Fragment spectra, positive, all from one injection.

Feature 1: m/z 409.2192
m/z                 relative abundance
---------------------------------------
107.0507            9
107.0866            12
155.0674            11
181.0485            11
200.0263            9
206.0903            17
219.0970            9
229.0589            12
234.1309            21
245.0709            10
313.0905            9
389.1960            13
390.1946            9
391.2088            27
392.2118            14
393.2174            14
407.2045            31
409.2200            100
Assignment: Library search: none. No formula scored well. Precursor loses H2O to 391.2088. By mass alone: 107.0866 C8H11+. Elutes at 3.1 min.

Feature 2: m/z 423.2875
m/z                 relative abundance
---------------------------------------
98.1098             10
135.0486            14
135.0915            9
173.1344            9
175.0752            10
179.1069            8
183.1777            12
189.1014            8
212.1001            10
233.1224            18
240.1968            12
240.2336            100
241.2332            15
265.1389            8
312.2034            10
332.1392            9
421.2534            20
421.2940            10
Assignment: Likely CCCCCCCCCCCC(=O)NCCC[N+](C)(C)CC(O)CS(=O)(=O)[O-] or a close isomer (C20H42N2O5S, [M+H]+). (p = 0.71). Elutes at 4.6 min.
Possible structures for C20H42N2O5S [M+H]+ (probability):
- CCCCCCCCCCCC(=O)NCCC[N+](C)(C)CC(O)CS(=O)(=O)[O-] (0.71)
- not listed (0.29)
Annotated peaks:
- m/z 240.2336 C15H30NO+
- m/z 240.1968 C14H26NO2+
- m/z 189.1014 C11H13N2O+
- m/z 179.1069 C11H15O2+
- m/z 175.0752 C11H11O2+
- m/z 135.0915 C8H11N2+

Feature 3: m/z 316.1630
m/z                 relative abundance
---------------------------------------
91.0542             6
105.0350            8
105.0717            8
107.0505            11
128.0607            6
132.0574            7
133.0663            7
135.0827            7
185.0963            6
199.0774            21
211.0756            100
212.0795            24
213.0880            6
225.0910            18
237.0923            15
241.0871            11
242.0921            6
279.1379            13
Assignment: Likely metal adduct ion. (p = 0.58). Elutes at 3.4 min.

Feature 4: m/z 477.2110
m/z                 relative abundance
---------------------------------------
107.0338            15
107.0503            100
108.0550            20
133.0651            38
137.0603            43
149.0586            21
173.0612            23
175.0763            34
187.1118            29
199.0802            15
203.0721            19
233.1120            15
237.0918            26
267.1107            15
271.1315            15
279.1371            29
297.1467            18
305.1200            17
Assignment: C25H33O9+; most likely C25H32O9 as [M+H]+. No structure assigned. Elutes at 3.2 min.

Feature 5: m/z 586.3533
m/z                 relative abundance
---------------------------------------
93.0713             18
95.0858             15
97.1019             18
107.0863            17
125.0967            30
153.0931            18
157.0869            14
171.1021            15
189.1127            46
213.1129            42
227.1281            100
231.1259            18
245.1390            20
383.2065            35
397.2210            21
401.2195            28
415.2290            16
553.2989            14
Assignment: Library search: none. No formula scored well. By mass alone: 171.1021 C9H15O3+, 157.0869 C8H13O3+, 125.0967 C8H13O+, 107.0863 C8H11+, 97.1019 C7H13+, 95.0858 C7H11+. Elutes at 5.1 min.

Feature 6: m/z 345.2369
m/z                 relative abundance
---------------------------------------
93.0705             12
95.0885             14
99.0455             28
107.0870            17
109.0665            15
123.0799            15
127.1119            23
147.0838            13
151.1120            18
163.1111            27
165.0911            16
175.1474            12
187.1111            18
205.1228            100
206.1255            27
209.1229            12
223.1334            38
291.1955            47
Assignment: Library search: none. No formula scored well. By mass alone: 93.0705 C7H9+. Elutes at 4.0 min.

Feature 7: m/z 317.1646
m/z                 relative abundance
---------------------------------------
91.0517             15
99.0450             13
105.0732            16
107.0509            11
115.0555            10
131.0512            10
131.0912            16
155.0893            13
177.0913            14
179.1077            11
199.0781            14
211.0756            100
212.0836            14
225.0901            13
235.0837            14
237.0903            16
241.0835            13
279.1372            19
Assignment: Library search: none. No formula scored well. By mass alone: 99.0450 C5H7O2+. Elutes at 3.4 min.

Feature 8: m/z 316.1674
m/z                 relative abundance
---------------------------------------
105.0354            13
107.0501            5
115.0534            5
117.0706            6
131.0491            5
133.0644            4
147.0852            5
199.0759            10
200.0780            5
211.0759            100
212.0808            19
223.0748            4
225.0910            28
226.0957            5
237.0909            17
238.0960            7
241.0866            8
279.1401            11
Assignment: Likely metal adduct ion. (p = 0.55). Elutes at 3.4 min.

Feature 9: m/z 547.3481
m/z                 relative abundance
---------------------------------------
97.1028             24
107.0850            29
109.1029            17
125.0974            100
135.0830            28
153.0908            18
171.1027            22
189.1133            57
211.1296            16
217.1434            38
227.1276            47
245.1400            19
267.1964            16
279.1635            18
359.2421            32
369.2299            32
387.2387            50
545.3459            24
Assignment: Ion formula probably C28H51O10+. This scan alone may not settle the call. Elutes at 5.0 min.

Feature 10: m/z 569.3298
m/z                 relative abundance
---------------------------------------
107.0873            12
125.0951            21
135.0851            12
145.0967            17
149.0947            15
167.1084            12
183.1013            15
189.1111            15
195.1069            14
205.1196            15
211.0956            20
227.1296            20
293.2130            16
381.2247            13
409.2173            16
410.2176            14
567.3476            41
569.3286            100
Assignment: Ion formula probably C28H50NaO10+. This ion alone may not settle the call. Elutes at 5.1 min.

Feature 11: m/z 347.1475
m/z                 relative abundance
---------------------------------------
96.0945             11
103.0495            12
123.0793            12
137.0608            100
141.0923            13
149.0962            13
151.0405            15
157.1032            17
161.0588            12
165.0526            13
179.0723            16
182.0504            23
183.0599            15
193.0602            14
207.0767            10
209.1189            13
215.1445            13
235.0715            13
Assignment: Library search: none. No formula scored well. By mass alone: 137.0608 C8H9O2+, 103.0495 C3H7N2O2+. Elutes at 2.8 min.

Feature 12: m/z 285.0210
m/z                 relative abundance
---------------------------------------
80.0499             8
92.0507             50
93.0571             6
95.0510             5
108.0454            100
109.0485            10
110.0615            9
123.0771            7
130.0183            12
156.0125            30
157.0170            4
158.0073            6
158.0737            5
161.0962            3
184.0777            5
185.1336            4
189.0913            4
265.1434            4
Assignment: Likely Sulfachloropyridazine, Nc1ccc(S(=O)(=O)Nc2ccc(Cl)nn2)cc1 or a close isomer (C10H9ClN4O2S, [M+H]+). Class: Benzene and substituted derivatives. This scan alone may not settle the call. (p = 0.71). Elutes at 2.7 min.
Possible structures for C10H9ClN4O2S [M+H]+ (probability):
- Sulfachloropyridazine, Nc1ccc(S(=O)(=O)Nc2ccc(Cl)nn2)cc1 (0.32)
- Sulfaclozine, Nc1ccc(S(=O)(=O)Nc2cncc(Cl)n2)cc1 (0.26)
- not listed (0.42)
Annotated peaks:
- m/z 156.0125 C6H6NO2S+
- m/z 108.0454 C6H6NO+
- m/z 80.0499 C5H6N+

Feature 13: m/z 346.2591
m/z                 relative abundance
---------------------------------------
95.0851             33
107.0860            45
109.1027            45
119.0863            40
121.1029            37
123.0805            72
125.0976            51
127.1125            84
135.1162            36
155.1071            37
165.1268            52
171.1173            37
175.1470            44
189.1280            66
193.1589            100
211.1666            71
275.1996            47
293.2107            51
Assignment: C18H36NO5+; most likely C18H32O5 as [M+NH4]+. No structure assigned. (p = 0.89). Elutes at 3.8 min.
Annotated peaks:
- m/z 293.2107 C18H29O3+ (loss of 2 H2O + NH3)
- m/z 275.1996 C18H27O2+ (loss of H9NO3)
- m/z 189.1280 C13H17O+
- m/z 171.1173 C13H15+
- m/z 165.1268 C11H17O+
- m/z 155.1071 C9H15O2+
- m/z 135.1162 C10H15+
- m/z 127.1125 C8H15O+
- m/z 123.0805 C8H11O+
- m/z 119.0863 C9H11+
- m/z 107.0860 C8H11+
- m/z 95.0851 C7H11+

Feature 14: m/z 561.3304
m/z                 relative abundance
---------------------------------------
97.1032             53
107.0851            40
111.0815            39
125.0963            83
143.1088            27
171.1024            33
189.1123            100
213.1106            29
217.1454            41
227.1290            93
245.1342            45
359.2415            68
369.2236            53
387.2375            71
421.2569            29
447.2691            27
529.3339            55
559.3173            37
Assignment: Ion formula probably C28H49O11+. Elutes at 5.0 min.
Annotated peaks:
- m/z 387.2375 C20H35O7+
- m/z 359.2415 C19H35O6+
- m/z 245.1342 C19H17+
- m/z 227.1290 C12H19O4+
- m/z 189.1123 C9H17O4+
- m/z 171.1024 C9H15O3+
- m/z 125.0963 C8H13O+
- m/z 111.0815 C7H11O+
- m/z 107.0851 C8H11+

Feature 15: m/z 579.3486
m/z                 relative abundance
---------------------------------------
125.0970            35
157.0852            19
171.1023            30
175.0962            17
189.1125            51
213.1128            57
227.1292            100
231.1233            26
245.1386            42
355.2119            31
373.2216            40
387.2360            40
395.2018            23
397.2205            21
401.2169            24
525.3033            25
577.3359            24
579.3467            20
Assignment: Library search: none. Candidate ion formulas, none certain: C30H52NaO9+ (score 0.11, explains 100%). By mass alone: 171.1023 C9H15O3+, 125.0970 C8H13O+. Elutes at 5.0 min.

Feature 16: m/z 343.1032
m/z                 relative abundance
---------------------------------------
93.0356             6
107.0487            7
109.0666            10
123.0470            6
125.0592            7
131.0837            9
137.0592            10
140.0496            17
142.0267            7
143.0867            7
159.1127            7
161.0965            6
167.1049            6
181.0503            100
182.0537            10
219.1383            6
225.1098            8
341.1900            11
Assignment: Ion formula probably C15H19O9+. (p = 0.59). Elutes at 2.8 min.
Annotated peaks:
- m/z 181.0503 C9H9O4+
- m/z 161.0965 C11H13O+
- m/z 137.0592 C8H9O2+
- m/z 125.0592 C7H9O2+
- m/z 107.0487 C7H7O+

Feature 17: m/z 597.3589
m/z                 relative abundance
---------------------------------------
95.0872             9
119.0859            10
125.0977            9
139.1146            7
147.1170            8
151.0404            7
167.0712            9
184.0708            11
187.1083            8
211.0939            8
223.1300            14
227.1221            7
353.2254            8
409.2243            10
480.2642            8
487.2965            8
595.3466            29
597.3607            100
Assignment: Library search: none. No formula scored well. By mass alone: 167.0712 C9H11O3+, 147.1170 C11H15+, 119.0859 C9H11+. Elutes at 4.9 min.

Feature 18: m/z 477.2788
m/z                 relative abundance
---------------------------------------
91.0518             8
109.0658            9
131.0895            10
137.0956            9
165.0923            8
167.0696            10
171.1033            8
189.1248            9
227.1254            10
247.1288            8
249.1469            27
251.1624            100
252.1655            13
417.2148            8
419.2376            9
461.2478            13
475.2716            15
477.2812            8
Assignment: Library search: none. No formula scored well. By mass alone: 109.0658 C7H9O+. Elutes at 3.9 min.

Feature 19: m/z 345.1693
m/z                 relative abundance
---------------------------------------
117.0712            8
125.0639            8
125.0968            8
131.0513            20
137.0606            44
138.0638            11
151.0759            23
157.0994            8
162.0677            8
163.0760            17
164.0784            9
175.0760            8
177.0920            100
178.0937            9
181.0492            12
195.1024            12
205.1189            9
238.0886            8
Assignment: C20H25O5+; most likely C20H24O5 as [M+H]+. No structure assigned. (p = 0.83). Elutes at 3.1 min.
Annotated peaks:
- m/z 195.1024 C11H15O3+
- m/z 181.0492 C9H9O4+
- m/z 177.0920 C11H13O2+
- m/z 175.0760 C11H11O2+
- m/z 163.0760 C10H11O2+
- m/z 151.0759 C9H11O2+
- m/z 137.0606 C8H9O2+
- m/z 125.0968 C8H13O+

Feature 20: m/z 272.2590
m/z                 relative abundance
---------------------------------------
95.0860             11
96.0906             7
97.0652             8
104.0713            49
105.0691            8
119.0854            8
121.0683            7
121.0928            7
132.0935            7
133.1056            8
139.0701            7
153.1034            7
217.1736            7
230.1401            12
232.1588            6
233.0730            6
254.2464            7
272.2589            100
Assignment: C16H34NO2+; most likely C16H33NO2 as [M+H]+. No structure assigned. Class: Carboxylic acids and derivatives. (p = 0.74). Elutes at 5.0 min.
Possible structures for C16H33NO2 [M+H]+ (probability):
- 2-(Dodecyldimethylammonio)acetate, CCCCCCCCCCCC[N+](C)(C)CC(=O)[O-] (0.13)
- not listed (0.87)
Annotated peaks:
- m/z 272.2589 C16H34NO2+ precursor
- m/z 254.2464 C16H32NO+ (loss of H2O)
- m/z 119.0854 C9H11+
- m/z 105.0691 C8H9+
- m/z 104.0713 C4H10NO2+
- m/z 97.0652 C6H9O+
- m/z 95.0860 C7H11+

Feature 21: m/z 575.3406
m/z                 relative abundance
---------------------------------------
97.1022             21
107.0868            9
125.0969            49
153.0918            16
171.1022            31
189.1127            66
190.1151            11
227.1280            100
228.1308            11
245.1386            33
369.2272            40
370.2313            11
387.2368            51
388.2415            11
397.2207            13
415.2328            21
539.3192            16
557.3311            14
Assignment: Ion formula probably C29H51O11+. Elutes at 5.1 min.
Annotated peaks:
- m/z 557.3311 C29H49O10+ (loss of H2O)
- m/z 539.3192 C29H47O9+ (loss of 2 H2O)
- m/z 415.2328 C21H35O8+
- m/z 397.2207 C21H33O7+
- m/z 387.2368 C20H35O7+
- m/z 369.2272 C20H33O6+
- m/z 245.1386 C12H21O5+
- m/z 227.1280 C12H19O4+
- m/z 189.1127 C9H17O4+
- m/z 171.1022 C9H15O3+
- m/z 153.0918 C9H13O2+
- m/z 125.0969 C8H13O+
- m/z 97.1022 C7H13+

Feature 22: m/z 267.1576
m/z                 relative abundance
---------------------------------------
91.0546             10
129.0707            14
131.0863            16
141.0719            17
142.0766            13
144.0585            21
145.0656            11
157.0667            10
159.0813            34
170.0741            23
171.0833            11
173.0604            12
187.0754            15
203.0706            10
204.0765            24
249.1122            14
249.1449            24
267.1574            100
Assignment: Ion formula probably C15H23O4+. This scan alone may not settle the call. Elutes at 2.9 min.

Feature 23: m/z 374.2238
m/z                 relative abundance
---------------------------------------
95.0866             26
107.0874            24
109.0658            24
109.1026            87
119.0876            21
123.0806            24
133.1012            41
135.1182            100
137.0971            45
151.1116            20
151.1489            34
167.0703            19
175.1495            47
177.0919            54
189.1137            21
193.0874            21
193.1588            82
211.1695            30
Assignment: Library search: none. No formula scored well. By mass alone: 151.1489 C11H19+, 137.0971 C9H13O+, 133.1012 C10H13+, 109.0658 C7H9O+, 95.0866 C7H11+. Elutes at 3.1 min.

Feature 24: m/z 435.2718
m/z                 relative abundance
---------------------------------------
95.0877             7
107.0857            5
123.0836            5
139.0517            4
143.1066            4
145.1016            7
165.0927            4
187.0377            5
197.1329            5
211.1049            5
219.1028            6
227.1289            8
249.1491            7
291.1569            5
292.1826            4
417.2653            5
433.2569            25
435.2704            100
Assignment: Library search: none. No formula scored well. By mass alone: 145.1016 C11H13+, 107.0857 C8H11+. Elutes at 4.9 min.

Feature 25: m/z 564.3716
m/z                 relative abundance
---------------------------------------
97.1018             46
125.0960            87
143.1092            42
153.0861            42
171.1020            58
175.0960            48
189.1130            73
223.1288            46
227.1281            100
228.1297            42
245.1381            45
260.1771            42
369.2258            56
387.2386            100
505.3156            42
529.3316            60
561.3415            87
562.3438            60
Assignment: The ion is C28H54NO10+. This scan alone may not settle the call. Elutes at 5.1 min.

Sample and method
Organism: Homo sapiens
Mass spectrometer: maXis
Preparation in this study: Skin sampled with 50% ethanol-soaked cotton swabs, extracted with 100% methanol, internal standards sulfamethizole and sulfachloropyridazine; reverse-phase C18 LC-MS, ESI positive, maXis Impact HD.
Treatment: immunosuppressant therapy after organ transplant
Extract: methanol 100%
Clinical group: transplant recipients, chronic illness
Side: Left
Material: hand skin swab
Time: lab visit
Method: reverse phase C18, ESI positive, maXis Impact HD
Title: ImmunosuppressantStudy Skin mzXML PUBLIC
